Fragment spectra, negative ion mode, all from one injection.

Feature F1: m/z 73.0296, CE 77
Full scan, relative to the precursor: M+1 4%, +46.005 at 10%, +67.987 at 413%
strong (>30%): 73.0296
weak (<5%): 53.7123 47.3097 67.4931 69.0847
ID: Composition C3H5O2-; not identified further. This scan alone may not settle the call. Retention time: 846 s.

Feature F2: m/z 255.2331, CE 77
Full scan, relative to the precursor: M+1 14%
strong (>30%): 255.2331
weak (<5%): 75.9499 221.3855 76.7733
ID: Composition C16H31O2-; not identified further. This scan alone may not settle the call. Retention time: 848 s.

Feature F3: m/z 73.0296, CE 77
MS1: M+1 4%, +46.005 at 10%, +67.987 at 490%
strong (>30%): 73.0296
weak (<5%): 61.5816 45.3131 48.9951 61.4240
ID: Composition C3H5O2-; not identified further. This scan alone may not settle the call. Retention time: 842 s.

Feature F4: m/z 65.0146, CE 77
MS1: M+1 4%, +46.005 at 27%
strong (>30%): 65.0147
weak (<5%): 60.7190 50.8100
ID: Composition C3HN2-; not identified further. This scan alone may not settle the call. Retention time: 847 s.

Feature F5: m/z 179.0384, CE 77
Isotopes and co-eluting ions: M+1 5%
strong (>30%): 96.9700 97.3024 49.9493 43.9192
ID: Best ion formula, uncertain: C6H11O4S-. This scan alone may not settle the call. Much of the strong signal is not assigned to this ion. Retention time: 845 s.

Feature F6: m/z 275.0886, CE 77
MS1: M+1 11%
strong (>30%): 128.0354 [C5H6NO3-] 146.0466 [C5H8NO4-] 116.9289
medium (5-30%): 99.9263 73.9159 153.1002 102.0024 102.0561 [C4H8NO2-] 185.1895
ID: Composition C10H15N2O7-; not identified further. Class: Carboxylic acids and derivatives. This scan alone may not settle the call. Retention time: 848 s.

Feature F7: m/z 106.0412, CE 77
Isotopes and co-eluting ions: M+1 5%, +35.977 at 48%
strong (>30%): 106.0415 [C5H4N3- (precursor)] 41.0146 65.0147 [C3HN2-]
ID: Likely formula C5H5N3 ([M-H]-, ion C5H4N3-). Retention time: 848 s.
Candidates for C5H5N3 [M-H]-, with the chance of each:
  5-ethynyl-1H-imidazol-2-amine, C#Cc1cnc(N)[nH]1: 0.10
  CC(CC#N)=NC#N (in silico): 0.04
  something else: 0.86

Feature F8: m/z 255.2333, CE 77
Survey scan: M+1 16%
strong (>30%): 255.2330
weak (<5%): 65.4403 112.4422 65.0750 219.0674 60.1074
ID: Composition C16H31O2-; not identified further. This scan alone may not settle the call. Retention time: 844 s.

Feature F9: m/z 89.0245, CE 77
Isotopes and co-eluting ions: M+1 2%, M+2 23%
strong (>30%): 89.0246 [C3H5O3- (precursor)] 43.0190 [C2H3O-]
medium (5-30%): 86.7110 77.5132 72.8757
ID: Composition C3H5O3-; not identified further. This scan alone may not settle the call. Retention time: 842 s.

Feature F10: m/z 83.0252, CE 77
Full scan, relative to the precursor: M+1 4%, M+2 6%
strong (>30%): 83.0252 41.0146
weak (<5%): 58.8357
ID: Likely formula C3H4N2O ([M-H]-, ion C3H3N2O-). This scan alone may not settle the call. Retention time: 841 s.
Candidates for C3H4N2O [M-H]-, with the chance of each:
  1,3-Dihydroimidazol-2-one, O=c1[nH]cc[nH]1: 0.26
  Cyanoacetamide, N#CCC(N)=O: 0.04
  something else: 0.70

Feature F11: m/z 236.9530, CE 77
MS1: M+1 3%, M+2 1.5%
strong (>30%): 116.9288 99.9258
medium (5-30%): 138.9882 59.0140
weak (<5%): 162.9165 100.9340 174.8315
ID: Likely inorganic or metal-containing ion. This scan alone may not settle the call. Retention time: 842 s.

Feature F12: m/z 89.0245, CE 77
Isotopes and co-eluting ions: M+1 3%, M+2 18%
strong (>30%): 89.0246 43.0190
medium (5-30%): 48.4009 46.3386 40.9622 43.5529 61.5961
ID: Composition C3H5O3-; not identified further. This scan alone may not settle the call. Retention time: 846 s.

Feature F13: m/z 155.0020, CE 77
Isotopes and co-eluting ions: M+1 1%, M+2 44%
strong (>30%): 59.0144 [C2H3O2-] 76.9704 [CHO2S-] 47.0065
ID: Best ion formula, uncertain: C3H7O5S-. This scan alone may not settle the call. Retention time: 844 s.

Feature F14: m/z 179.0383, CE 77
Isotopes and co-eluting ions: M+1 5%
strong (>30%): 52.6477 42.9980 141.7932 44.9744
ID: Best ion formula, uncertain: C6H11O4S-. This scan alone may not settle the call. Much of the strong signal is not assigned to this ion. Retention time: 841 s.

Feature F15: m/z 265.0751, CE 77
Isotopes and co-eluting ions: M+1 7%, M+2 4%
strong (>30%): 59.0139 [C2H3O2-]
medium (5-30%): 105.3672 190.4608 151.1134 64.6516 54.5965
ID: Composition C10H17O6S-; not identified further. This scan alone may not settle the call. Retention time: 849 s.

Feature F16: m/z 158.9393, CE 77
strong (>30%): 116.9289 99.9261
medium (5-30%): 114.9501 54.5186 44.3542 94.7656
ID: Likely metal adduct ion. Retention time: 846 s.

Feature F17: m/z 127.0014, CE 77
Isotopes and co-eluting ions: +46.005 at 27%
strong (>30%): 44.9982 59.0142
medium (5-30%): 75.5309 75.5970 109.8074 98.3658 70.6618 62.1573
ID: Reads as salt cluster ion (C3H4O4Na-). Retention time: 841 s.

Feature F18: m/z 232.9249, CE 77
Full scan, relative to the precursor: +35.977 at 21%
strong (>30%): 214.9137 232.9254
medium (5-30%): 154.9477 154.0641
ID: Likely inorganic or metal-containing ion. This scan alone may not settle the call. Retention time: 848 s.

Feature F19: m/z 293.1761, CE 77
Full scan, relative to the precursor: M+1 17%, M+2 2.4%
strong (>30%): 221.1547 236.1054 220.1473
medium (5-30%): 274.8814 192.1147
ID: Candidate ion formulas, none certain: C17H25O4- (76% of fragment height). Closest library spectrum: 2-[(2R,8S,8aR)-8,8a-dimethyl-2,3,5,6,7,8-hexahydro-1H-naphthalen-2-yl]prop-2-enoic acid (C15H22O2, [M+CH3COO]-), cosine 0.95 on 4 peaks; too weak to name it. Retention time: 846 s.

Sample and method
Source: Escherichia coli
Mass spectrometer: Thermo Orbitrap Exploris 240
Time: 0 h
Material: bacterial cell pellet
Strain: clinical isolate
Dose: 4x MIC
Dataset: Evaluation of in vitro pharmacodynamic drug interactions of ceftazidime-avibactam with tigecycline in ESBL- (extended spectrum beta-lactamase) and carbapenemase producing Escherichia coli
